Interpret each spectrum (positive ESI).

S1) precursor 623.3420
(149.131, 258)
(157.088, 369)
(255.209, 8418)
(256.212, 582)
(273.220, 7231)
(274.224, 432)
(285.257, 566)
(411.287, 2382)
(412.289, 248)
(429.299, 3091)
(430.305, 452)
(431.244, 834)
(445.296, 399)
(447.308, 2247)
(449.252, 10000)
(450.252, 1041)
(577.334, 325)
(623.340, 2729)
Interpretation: Likely formula C33H50O11 ([M+H]+, ion C33H51O11+). Class: Steroids and steroid derivatives. Confidence 0.89. tR 640 s.
Ranked candidates for C33H50O11 [M+H]+: CC1C2C(CC3C4CCC5CC(OC6OC(C(=O)O)C(O)C(O)C6O)CCC5(C)C4CCC32C)OC12CCC(C(=O)O)CO2 (in silico), p=0.12; other, p=0.88
Assigned peaks: m/z 255.209 C19H27+; m/z 273.220 C19H29O+; m/z 285.257 C21H33+; m/z 411.287 C27H39O3+; m/z 429.299 C27H41O4+; m/z 431.244 C25H35O6+; m/z 447.308 C27H43O5+; m/z 449.252 C25H37O7+; m/z 623.340 C33H51O11+ precursor

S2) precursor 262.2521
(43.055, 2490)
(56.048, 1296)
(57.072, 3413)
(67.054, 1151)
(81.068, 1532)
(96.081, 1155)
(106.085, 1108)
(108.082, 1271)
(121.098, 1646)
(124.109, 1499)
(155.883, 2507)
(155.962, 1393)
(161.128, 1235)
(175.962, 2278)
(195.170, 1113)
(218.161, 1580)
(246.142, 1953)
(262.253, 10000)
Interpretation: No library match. No formula scored well. By mass alone: 96.081 C6H10N+, 67.054 C5H7+. tR 633 s.

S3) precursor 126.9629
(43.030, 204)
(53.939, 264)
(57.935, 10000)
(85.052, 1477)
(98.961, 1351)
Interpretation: Likely inorganic or metal-containing ion. Confidence 0.80. tR 650 s.

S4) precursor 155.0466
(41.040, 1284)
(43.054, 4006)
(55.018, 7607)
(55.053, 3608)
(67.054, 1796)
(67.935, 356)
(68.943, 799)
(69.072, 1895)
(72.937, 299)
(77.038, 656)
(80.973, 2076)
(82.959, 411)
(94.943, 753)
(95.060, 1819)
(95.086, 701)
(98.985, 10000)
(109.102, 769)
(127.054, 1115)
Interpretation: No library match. No formula scored well. Precursor loses C4H8 to 98.985. By mass alone: 77.038 C6H5+, 67.054 C5H7+, 55.018 C3H3O+, 43.054 C3H7+. tR 631 s.

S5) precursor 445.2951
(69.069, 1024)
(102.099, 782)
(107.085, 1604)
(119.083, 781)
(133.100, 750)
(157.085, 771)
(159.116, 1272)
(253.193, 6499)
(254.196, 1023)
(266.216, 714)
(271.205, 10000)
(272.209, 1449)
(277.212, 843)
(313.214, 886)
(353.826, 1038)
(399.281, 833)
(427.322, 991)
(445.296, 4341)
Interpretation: Likely formula C27H40O5 ([M+H]+, ion C27H41O5+). Class: Steroids and steroid derivatives. Confidence 0.78. tR 650 s.
Assigned peaks: m/z 69.069 C5H9+; m/z 107.085 C8H11+; m/z 133.100 C10H13+; m/z 157.085 C8H13O3+; m/z 159.116 C12H15+; m/z 271.205 C19H27O+; m/z 313.214 C21H29O2+; m/z 445.296 C27H41O5+ precursor

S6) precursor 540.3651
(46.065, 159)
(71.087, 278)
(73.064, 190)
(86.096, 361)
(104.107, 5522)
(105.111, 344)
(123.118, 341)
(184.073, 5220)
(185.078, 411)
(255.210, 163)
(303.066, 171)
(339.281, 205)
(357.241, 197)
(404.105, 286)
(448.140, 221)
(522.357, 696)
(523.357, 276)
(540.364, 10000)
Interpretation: Tentatively the lipid LPC 18:0;O (C26H54NO8P, [M+H]+). This spectrum alone may not be enough to confirm it. Confidence 0.51. tR 636 s.
Assigned peaks: m/z 86.096 C5H12N+; m/z 104.107 C5H14NO+; m/z 184.073 C5H15NO4P+; m/z 522.357 C26H53NO7P+; m/z 540.364 C26H55NO8P+ precursor

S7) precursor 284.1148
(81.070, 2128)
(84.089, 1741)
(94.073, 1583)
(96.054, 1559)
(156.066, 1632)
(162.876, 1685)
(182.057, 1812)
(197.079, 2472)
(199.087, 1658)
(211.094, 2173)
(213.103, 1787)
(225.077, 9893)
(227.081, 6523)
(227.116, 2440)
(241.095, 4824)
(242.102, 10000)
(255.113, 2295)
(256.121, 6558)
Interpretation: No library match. No formula scored well. By mass alone: 81.070 C6H9+. tR 641 s.

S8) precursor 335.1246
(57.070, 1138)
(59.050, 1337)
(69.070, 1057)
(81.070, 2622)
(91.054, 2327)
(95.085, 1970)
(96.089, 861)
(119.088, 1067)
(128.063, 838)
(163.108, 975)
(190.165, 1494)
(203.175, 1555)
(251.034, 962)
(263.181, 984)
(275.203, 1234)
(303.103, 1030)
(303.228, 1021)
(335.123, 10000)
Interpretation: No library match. No formula scored well. By mass alone: 95.085 C7H11+, 91.054 C7H7+, 81.070 C6H9+, 69.070 C5H9+, 59.050 C3H7O+, 57.070 C4H9+. Possible markers: 91.054 (benzyl or tropylium). tR 631 s.

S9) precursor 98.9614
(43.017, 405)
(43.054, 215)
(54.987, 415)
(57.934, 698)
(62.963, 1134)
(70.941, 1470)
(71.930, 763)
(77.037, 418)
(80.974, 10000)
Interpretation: Likely inorganic or metal-containing ion. Confidence 0.80. tR 637 s.

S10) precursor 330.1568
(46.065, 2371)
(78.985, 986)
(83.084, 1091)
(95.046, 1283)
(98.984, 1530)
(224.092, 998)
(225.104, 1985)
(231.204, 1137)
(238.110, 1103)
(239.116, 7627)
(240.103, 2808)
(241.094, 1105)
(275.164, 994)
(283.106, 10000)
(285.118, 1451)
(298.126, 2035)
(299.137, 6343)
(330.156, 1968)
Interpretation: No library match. No formula scored well. By mass alone: 46.065 C2H8N+. tR 635 s.

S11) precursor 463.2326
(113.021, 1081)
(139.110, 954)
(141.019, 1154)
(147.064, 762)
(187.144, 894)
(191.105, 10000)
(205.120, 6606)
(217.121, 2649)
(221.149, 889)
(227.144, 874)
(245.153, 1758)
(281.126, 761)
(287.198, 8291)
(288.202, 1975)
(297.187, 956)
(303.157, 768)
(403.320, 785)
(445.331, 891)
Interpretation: Composition C25H35O8+; not identified further. This scan alone may not settle the call. tR 646 s.

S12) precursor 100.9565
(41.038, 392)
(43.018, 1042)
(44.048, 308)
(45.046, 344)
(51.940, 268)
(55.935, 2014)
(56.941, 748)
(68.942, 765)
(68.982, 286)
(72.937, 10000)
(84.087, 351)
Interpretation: Likely inorganic or metal-containing ion. Confidence 0.80. tR 648 s.

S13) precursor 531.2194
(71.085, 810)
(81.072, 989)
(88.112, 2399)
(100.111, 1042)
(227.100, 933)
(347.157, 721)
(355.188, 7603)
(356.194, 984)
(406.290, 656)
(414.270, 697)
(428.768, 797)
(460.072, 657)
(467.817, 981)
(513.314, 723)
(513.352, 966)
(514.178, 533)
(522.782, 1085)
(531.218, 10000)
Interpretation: Tentative composition C26H36NaO10+. Confidence 0.82. tR 647 s.
Assigned peaks: m/z 71.085 C5H11+; m/z 355.188 C20H28NaO4+; m/z 356.194 C20H29NaO4+•; m/z 531.218 C26H36NaO10+ precursor

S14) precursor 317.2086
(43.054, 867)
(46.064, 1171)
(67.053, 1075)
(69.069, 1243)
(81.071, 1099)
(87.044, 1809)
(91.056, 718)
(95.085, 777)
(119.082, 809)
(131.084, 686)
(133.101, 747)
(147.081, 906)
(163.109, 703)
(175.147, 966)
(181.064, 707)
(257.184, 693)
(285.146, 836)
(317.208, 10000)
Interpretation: Tentative composition C18H30NaO3+. tR 646 s.

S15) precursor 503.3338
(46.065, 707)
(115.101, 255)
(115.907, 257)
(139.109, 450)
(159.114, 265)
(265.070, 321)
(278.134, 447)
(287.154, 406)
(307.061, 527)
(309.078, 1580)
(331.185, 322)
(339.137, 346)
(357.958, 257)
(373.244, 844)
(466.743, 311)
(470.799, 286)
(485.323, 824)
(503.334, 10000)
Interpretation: Tentative composition C28H48NaO6+. tR 639 s.

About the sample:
Organism: Homo sapiens
Mass spectrometer: 6545 Q-TOF LC/MS
Method: reversed-phase LC
Dose: 5 uL injection
Dataset: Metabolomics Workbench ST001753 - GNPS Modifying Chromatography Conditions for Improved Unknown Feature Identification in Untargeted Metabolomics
